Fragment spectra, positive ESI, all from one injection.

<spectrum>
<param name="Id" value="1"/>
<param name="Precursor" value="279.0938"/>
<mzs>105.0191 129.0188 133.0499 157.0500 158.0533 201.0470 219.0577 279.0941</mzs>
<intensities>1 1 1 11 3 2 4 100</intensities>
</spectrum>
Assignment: Tentative composition C18H16OP+. It comes off at 663 s.

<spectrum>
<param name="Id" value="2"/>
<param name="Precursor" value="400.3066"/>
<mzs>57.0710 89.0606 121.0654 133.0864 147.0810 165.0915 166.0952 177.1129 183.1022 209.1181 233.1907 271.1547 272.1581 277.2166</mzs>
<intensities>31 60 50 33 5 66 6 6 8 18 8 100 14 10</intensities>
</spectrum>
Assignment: [M+NH4]+ of C22H38O5, probably Triton X-45(n=4), CC(C)(C)CC(C)(C)c1ccc(OCCOCCOCCOCCO)cc1. Likely class: Benzene and substituted derivatives. Estimated probability 0.79. It comes off at 665 s.
Fragment ions: 57.0710 C4H9+ (piece *C(C)(C)C); 121.0654 C8H9O+; 147.0810 C10H11O+; 165.0915 C10H13O2+; 183.1022 C10H15O3+; 209.1181 C12H17O3+; 271.1547 C14H23O5+ (piece *c1ccc(OCCOCCOCCOCCO)cc1)
Candidates for C22H38O5 [M+NH4]+, with the chance of each: 79% Triton X-45(n=4), CC(C)(C)CC(C)(C)c1ccc(OCCOCCOCCOCCO)cc1; 21% something else

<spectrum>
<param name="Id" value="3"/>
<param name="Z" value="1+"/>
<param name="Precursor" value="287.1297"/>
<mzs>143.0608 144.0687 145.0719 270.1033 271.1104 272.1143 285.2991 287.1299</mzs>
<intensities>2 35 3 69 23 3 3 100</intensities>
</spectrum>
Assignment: Tentative composition C18H15N4+. Estimated probability 0.67. It comes off at 666 s.
Fragment ions: 144.0687 C9H8N2+•; 270.1033 C18H12N3+; 287.1299 precursor

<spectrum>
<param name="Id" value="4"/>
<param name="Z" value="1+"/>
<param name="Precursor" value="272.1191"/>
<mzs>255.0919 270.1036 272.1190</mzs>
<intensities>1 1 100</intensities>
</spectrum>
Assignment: C18H14N3+; most likely C18H13N3 as [M+H]+. No structure assigned. It comes off at 668 s.

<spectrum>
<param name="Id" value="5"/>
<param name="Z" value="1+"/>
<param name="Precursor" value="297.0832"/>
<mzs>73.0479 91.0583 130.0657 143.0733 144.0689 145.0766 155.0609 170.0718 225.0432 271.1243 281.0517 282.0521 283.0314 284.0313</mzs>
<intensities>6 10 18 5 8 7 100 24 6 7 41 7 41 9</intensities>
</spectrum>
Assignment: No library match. No confident formula. Small ions: 145.0766 C9H9N2+, 130.0657 C9H8N+. Commonly read as 130.0657 (indole methylene), though other structures fit. It comes off at 672 s.

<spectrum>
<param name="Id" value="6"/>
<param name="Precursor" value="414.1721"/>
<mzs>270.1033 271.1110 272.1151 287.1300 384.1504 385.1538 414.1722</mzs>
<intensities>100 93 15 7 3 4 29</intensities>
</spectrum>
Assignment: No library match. No confident formula. It comes off at 672 s.

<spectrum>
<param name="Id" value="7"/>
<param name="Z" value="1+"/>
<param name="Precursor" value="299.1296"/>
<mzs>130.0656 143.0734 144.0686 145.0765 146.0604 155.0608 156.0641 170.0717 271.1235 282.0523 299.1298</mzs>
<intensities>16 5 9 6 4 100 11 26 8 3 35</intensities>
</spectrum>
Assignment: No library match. Tentative formulas, best first: C11H19N6O2S+, score 0.29. Small ions: 145.0765 C9H9N2+, 130.0656 C9H8N+. Commonly read as 130.0656 (indole methylene), though other structures fit. It comes off at 673 s.

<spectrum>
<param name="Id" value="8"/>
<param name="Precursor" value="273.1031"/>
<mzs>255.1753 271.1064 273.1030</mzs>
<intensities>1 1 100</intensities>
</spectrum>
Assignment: Tentative composition C18H13N2O+. This scan alone may not settle the call. It comes off at 673 s.

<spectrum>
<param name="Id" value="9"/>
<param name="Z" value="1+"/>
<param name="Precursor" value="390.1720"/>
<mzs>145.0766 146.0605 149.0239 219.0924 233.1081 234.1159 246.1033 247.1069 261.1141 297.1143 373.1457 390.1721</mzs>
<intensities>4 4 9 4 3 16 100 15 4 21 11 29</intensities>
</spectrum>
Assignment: Tentative composition C25H20N5+. Estimated probability 0.66. It comes off at 676 s.
Fragment ions: 234.1159 C16H14N2+•; 246.1033 C16H12N3+; 261.1141 C16H13N4+; 297.1143 C19H13N4+; 373.1457 C25H17N4+; 390.1721 precursor

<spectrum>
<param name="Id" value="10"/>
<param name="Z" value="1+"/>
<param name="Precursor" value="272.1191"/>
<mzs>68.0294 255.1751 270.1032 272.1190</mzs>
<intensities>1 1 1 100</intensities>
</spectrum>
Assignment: The ion is C18H14N3+. This scan alone may not settle the call. It comes off at 678 s.

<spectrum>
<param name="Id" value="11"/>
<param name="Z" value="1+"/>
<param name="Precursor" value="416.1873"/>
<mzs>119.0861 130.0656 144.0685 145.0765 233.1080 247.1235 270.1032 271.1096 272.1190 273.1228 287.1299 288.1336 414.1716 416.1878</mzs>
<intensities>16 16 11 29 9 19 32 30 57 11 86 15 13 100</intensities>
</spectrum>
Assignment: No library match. No confident formula. Small ions: 145.0765 C9H9N2+, 130.0656 C9H8N+, 119.0861 C9H11+. Commonly read as 130.0656 (indole methylene), though other structures fit. It comes off at 681 s.

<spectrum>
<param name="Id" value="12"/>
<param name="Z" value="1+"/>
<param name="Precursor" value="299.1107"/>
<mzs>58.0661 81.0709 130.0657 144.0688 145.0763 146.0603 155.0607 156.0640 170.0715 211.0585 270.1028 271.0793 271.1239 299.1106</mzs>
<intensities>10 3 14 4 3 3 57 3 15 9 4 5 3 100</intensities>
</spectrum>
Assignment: Tentative composition C12H20NaO7+. It comes off at 683 s.

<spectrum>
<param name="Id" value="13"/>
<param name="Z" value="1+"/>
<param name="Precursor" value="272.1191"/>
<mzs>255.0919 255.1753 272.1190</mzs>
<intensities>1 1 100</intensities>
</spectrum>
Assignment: The ion is C18H14N3+. This scan alone may not settle the call. It comes off at 689 s.

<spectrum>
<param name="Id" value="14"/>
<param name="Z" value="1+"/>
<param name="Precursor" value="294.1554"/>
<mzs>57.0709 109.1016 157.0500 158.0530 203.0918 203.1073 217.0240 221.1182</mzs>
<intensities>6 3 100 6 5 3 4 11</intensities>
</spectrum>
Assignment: [M+NH4]+ of C12H20O7, probably Triethyl citrate, CCOC(=O)CC(O)(CC(=O)OCC)C(=O)OCC. This scan alone may not settle the call. Estimated probability 0.89. It comes off at 694 s.
Fragment ions: 57.0709 C4H9+; 157.0500 C7H9O4+; 203.0918 C9H15O5+
Candidates for C12H20O7 [M+NH4]+, with the chance of each: 89% Triethyl citrate, CCOC(=O)CC(O)(CC(=O)OCC)C(=O)OCC; 11% something else

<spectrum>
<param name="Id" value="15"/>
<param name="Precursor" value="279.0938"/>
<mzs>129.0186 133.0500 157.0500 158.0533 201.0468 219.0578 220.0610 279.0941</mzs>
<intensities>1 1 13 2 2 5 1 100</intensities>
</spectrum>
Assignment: Tentative composition C18H16OP+. It comes off at 695 s.

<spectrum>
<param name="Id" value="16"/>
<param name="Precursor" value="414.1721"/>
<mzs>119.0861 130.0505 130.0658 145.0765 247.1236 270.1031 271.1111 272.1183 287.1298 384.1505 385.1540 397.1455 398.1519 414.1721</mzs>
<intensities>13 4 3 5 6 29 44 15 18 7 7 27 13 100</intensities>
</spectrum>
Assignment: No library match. Tentative formulas, best first: C24H26ClN3Na+, score 0.24. Precursor loses NH3 to 397.1455. Small ions: 145.0765 C9H9N2+, 130.0658 C9H8N+, 130.0505 C5H8NO3+, 119.0861 C9H11+. It comes off at 695 s.

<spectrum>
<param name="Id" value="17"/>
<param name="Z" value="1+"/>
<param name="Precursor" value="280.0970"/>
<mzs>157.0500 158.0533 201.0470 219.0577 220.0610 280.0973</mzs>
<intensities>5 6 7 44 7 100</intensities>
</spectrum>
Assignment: Tentative composition C18H16OP+. The selected precursor is its M+1 isotope peak. It comes off at 698 s.

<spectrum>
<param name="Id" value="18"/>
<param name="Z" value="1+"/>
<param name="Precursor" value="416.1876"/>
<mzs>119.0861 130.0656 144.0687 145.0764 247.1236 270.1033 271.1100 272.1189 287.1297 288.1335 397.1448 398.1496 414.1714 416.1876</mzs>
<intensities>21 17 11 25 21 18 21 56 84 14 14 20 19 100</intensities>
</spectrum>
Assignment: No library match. No confident formula. Small ions: 145.0764 C9H9N2+, 130.0656 C9H8N+, 119.0861 C9H11+. Commonly read as 130.0656 (indole methylene), though other structures fit. It comes off at 704 s.

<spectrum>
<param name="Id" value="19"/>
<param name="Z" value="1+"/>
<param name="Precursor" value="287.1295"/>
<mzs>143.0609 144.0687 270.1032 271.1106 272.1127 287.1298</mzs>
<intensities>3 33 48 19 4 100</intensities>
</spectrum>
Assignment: Tentative composition C18H15N4+. Estimated probability 0.67. It comes off at 708 s.
Fragment ions: 143.0609 C9H7N2+; 144.0687 C9H8N2+•; 270.1032 C18H12N3+; 271.1106 C18H13N3+•; 287.1298 precursor

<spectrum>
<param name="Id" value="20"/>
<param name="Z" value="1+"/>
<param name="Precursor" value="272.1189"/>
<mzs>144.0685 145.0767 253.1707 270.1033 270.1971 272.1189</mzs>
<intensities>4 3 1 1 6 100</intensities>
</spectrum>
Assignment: Tentative composition C18H14N3+. It comes off at 709 s.

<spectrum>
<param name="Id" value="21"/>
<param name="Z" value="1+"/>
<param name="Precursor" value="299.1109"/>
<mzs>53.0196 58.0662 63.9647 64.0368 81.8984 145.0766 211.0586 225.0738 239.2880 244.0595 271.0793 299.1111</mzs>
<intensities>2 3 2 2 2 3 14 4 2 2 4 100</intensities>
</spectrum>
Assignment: [M+Na]+ of C12H20O7, probably Triethyl citrate, CCOC(=O)CC(O)(CC(=O)OCC)C(=O)OCC. Likely class: Carboxylic acids and derivatives. This scan alone may not settle the call. Estimated probability 0.88. It comes off at 716 s.
Fragment ions: 211.0586 C8H12NaO5+; 225.0738 C9H14NaO5+; 271.0793 C10H16NaO7+; 299.1111 precursor
Candidates for C12H20O7 [M+Na]+, with the chance of each: 88% Triethyl citrate, CCOC(=O)CC(O)(CC(=O)OCC)C(=O)OCC; 12% something else

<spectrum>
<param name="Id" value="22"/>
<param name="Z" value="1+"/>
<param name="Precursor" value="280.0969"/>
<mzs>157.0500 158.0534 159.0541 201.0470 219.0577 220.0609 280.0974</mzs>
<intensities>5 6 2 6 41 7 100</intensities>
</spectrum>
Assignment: Tentative composition C18H16OP+. The selected precursor is its M+1 isotope peak. It comes off at 719 s.

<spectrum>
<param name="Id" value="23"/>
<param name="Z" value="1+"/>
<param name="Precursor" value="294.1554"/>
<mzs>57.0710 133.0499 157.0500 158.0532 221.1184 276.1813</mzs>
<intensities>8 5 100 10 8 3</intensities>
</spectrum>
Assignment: [M+NH4]+ of C12H20O7, probably Triethyl citrate, CCOC(=O)CC(O)(CC(=O)OCC)C(=O)OCC. Likely class: Carboxylic acids and derivatives. This scan alone may not settle the call. Estimated probability 0.89. It comes off at 730 s.
Fragment ions: 57.0710 C4H9+; 133.0499 C5H9O4+; 157.0500 C7H9O4+
Candidates for C12H20O7 [M+NH4]+, with the chance of each: 89% Triethyl citrate, CCOC(=O)CC(O)(CC(=O)OCC)C(=O)OCC; 11% something else

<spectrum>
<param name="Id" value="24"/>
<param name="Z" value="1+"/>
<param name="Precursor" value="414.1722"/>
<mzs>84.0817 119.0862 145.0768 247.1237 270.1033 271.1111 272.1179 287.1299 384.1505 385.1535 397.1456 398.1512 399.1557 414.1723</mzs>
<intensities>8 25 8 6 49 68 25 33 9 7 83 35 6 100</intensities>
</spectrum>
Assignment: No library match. Tentative formulas, best first: C20H30Cl2N3O2+, score 0.54. Top candidate: [M+H]+ of C20H29Cl2N3O2. If C20H30Cl2N3O2+: peaks explained: 397.1456 C20H27Cl2N2O2+, 287.1299 C11H25Cl2N2O2+, 272.1179 C12H19ClN3O2+, 270.1033 C11H22Cl2NO2+, 145.0768 C9H9N2+, 119.0862 C9H11+, 84.0817 C5H10N+. Precursor loses NH3 to 397.1456. It comes off at 736 s.

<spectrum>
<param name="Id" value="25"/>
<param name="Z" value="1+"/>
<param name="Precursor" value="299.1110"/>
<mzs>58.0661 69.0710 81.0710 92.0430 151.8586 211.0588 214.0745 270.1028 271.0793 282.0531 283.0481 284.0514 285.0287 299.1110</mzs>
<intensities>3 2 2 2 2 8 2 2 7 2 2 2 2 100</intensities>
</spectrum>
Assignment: [M+Na]+ of C12H20O7; a weak lead is Triethyl citrate, CCOC(=O)CC(O)(CC(=O)OCC)C(=O)OCC or something close to it. It comes off at 737 s.

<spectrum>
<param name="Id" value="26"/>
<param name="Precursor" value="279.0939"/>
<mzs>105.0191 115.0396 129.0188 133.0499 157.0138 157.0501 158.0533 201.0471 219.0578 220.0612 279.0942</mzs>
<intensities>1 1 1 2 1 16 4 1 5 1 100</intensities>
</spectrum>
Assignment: Tentative composition C18H16OP+. It comes off at 739 s.

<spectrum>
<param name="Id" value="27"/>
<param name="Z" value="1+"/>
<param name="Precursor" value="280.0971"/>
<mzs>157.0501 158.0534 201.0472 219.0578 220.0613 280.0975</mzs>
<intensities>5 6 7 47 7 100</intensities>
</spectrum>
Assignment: Tentative composition C18H16OP+. The selected precursor is its M+1 isotope peak. It comes off at 740 s.

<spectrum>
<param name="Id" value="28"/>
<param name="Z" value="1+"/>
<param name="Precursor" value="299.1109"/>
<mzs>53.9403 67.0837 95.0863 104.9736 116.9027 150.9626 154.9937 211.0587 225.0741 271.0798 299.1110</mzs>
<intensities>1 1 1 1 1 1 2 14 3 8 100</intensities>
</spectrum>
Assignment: [M+Na]+ of C12H20O7, probably Triethyl citrate, CCOC(=O)CC(O)(CC(=O)OCC)C(=O)OCC. Likely class: Carboxylic acids and derivatives. Estimated probability 0.90. It comes off at 758 s.
Fragment ions: 95.0863 C7H11+; 211.0587 C8H12NaO5+; 225.0741 C9H14NaO5+; 271.0798 C10H16NaO7+; 299.1110 precursor
Candidates for C12H20O7 [M+Na]+, with the chance of each: 90% Triethyl citrate, CCOC(=O)CC(O)(CC(=O)OCC)C(=O)OCC; 10% something else

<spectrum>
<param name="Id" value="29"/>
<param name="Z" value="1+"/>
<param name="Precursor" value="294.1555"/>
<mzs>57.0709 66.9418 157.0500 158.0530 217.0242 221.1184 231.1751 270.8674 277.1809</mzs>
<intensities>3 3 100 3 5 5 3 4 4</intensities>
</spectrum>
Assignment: [M+NH4]+ of C12H20O7, probably Triethyl citrate, CCOC(=O)CC(O)(CC(=O)OCC)C(=O)OCC. This scan alone may not settle the call. Estimated probability 0.89. It comes off at 759 s.
Fragment ions: 157.0500 C7H9O4+
Candidates for C12H20O7 [M+NH4]+, with the chance of each: 89% Triethyl citrate, CCOC(=O)CC(O)(CC(=O)OCC)C(=O)OCC; 11% something else

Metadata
Species: Homo sapiens
Acquired on: Q Exactive
Study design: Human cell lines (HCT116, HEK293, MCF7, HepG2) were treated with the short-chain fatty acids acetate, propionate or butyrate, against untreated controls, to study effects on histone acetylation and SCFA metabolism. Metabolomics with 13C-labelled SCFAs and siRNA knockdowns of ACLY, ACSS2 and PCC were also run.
Material: cultured cells
Data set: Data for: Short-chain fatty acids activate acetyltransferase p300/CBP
